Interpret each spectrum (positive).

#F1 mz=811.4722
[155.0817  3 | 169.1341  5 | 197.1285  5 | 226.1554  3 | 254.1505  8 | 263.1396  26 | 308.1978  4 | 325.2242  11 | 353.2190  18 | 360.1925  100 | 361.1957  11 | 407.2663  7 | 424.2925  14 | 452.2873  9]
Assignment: Best ion formula, uncertain: C41H63N8O9+. (p = 0.76). tR 3.8 min.
Peak formulas, by exact mass: m/z 169.1341 C9H17N2O+ | m/z 197.1285 C10H17N2O2+ | m/z 254.1505 C12H20N3O3+ | m/z 263.1396 C14H19N2O3+ | m/z 325.2242 C16H29N4O3+

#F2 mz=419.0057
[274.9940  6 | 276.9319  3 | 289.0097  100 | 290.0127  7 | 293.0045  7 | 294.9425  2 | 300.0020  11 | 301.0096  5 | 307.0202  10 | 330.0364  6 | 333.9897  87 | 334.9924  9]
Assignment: Reads as iron adduct ion (FeC17H15O9+). (p = 0.53). tR 3.9 min.

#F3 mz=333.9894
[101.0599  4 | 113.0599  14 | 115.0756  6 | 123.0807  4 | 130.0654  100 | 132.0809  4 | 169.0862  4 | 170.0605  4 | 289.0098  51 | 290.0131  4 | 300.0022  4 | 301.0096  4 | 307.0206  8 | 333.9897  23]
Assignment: Tentative formulas, best first: C15H13BrNOS+ (60% of fragment height). Fragments with one fitting formula: 130.0654 C9H8N+, 115.0756 C6H11O2+, 113.0599 C6H9O2+. tR 4.0 min.

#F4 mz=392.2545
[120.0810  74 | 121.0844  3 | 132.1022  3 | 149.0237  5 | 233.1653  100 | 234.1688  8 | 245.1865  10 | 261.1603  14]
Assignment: [M+H]+ of C21H33N3O4; a weak lead is Phe-Leu-Leu, CC(C)CC(NC(=O)C(CC(C)C)NC(=O)C(N)Cc1ccccc1)C(=O)O or something close to it. (p = 0.53). tR 4.0 min.
Structure candidates for C21H33N3O4 [M+H]+, most likely first: Phe-Leu-Leu, CC(C)CC(NC(=O)C(CC(C)C)NC(=O)C(N)Cc1ccccc1)C(=O)O (0.34) | Phe-Leu-Ile, CCC(C)C(NC(=O)C(CC(C)C)NC(=O)C(N)Cc1ccccc1)C(=O)O (0.14) | Phe-Ile-Leu, CCC(C)C(NC(=O)C(N)Cc1ccccc1)C(=O)NC(CC(C)C)C(=O)O (0.08) | Phe-Ile-Ile, CCC(C)C(NC(=O)C(NC(=O)C(N)Cc1ccccc1)C(C)CC)C(=O)O (0.05) | none of these (0.39)
Peak formulas, by exact mass: m/z 120.0810 C8H10N+ | m/z 149.0237 C8H5O3+ | m/z 233.1653 C14H21N2O+ | m/z 245.1865 C12H25N2O3+ | m/z 261.1603 C15H21N2O2+

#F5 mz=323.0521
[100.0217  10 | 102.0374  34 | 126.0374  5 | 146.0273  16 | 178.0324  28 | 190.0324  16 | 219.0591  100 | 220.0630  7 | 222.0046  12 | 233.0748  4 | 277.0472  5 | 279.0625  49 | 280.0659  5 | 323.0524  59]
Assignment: Likely CN1C(C(=O)O)CSC1c1csc(-c2ccccc2O)n1 (C14H14N2O3S2, [M+H]+). Class: Carboxylic acids and derivatives. (p = 0.72). tR 4.0 min.
Structure candidates for C14H14N2O3S2 [M+H]+, most likely first: CN1C(C(=O)O)CSC1c1csc(-c2ccccc2O)n1 (0.72) | none of these (0.28)
Peak formulas, by exact mass: m/z 100.0217 C4H6NS+ | m/z 102.0374 C4H8NS+ | m/z 126.0374 C6H8NS+ | m/z 146.0273 C5H8NO2S+ from *C1SCC(C(=O)O)N1C | m/z 178.0324 C9H8NOS+ from *c1csc(-c2ccccc2O)n1 | m/z 190.0324 C10H8NOS+ | m/z 219.0591 C11H11N2OS+ | m/z 222.0046 C10H8NOS2+ | m/z 233.0748 C12H13N2OS+ loss of C2H2O2S | m/z 277.0472 C13H13N2OS2+ loss of CH2O2 | m/z 279.0625 C13H15N2OS2+ loss of CO2 | m/z 323.0524 precursor

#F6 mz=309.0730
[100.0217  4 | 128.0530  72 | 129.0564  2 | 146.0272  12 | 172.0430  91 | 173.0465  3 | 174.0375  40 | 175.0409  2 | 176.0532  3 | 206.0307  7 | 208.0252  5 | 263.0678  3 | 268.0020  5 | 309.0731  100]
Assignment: Tentatively CN1C(C(=O)O)CSC1C1CSC(c2ccccc2)=N1 (C14H16N2O2S2, [M+H]+). Class: Carboxylic acids and derivatives. (p = 0.59). tR 4.1 min.
Structure candidates for C14H16N2O2S2 [M+H]+, most likely first: CN1C(C(=O)O)CSC1C1CSC(c2ccccc2)=N1 (0.59) | none of these (0.41)
Peak formulas, by exact mass: m/z 100.0217 C4H6NS+ | m/z 128.0530 C6H10NS+ | m/z 146.0272 C5H8NO2S+ | m/z 172.0430 C7H10NO2S+ | m/z 174.0375 C10H8NS+ | m/z 206.0307 C7H12NO2S2+ | m/z 208.0252 C10H10NS2+ | m/z 309.0731 precursor

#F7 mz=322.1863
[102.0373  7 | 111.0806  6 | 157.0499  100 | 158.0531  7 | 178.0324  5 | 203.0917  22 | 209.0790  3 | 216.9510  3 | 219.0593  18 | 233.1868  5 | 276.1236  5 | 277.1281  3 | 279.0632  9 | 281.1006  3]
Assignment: Likely formula C14H24O7 ([M+NH4]+, ion C14H28NO7+). A better scan would help confirm this. (p = 0.80). tR 4.2 min.
Peak formulas, by exact mass: m/z 111.0806 C7H11O+ | m/z 157.0499 C7H9O4+ | m/z 203.0917 C9H15O5+

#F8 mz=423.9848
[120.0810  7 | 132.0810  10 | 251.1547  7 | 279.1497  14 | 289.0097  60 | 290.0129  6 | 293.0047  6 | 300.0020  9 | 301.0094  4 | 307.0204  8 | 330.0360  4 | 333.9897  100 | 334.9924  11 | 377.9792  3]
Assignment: Tentative formulas, best first: C17H15BrNO5S+ (83% of fragment height). Fragments with one fitting formula: 132.0810 C9H10N+, 120.0810 C8H10N+. tR 4.3 min.

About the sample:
Organism: Pseudomonas sp. GV058
MS platform: Q Exactive
Study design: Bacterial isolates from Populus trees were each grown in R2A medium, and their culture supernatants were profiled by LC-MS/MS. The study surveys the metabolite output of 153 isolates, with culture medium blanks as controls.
Extract: methanol-water (1:1)
Method: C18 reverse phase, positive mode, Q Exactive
Material: culture supernatant
Medium: R2A
Strain: Pseudomonas sp. GV058
Title: Populus trees 153 microbial isolates
